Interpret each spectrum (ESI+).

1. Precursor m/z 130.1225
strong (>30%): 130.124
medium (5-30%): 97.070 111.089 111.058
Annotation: Best ion formula, uncertain: C7H16NO+. It comes off at 4.6 min.

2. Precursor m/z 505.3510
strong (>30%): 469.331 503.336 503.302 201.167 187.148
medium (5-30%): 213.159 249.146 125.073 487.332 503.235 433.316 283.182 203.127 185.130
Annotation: The ion is C30H49O6+. It comes off at 4.7 min.

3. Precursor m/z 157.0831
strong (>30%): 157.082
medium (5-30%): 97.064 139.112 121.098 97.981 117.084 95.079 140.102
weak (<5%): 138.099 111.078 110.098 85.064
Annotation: Precursor loses CH2O2 to 111.078. It comes off at 4.7 min.

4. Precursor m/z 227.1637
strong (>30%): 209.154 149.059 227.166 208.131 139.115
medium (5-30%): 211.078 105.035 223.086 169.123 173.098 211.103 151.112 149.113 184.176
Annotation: Best ion formula, uncertain: C13H23O3+. It comes off at 4.9 min.

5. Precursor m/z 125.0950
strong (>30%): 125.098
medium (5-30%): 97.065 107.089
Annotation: Ion C8H13O+, likely [M+H]+ of C8H12O; structure open. It comes off at 4.9 min.
Assigned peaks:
  125.098: C8H13O+ precursor
  97.065: C6H9O+ loss of C2H4

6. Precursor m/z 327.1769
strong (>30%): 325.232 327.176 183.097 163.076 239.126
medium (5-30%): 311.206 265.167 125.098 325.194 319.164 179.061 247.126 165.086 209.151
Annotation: Fragments with one fitting formula: 125.098 C8H13O+. It comes off at 4.9 min.

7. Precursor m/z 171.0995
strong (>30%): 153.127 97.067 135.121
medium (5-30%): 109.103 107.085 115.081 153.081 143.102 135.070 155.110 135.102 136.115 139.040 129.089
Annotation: Precursor loses CH2O2 + H2O to 107.085. It comes off at 5.0 min.

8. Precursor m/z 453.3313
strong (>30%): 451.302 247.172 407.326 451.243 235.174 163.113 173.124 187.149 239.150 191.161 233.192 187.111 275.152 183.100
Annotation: Best ion formula, uncertain: C30H45O3+. A better scan would help confirm this. Some main peaks are unassigned, so the spectrum may be mixed. It comes off at 5.1 min.

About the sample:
Source given for the study: environmental samples
Mass spectrometer: maXis
Setting: temperate forest facility
Material: soil swab near human cadaver
Treatment: cadaver decomposition
Method: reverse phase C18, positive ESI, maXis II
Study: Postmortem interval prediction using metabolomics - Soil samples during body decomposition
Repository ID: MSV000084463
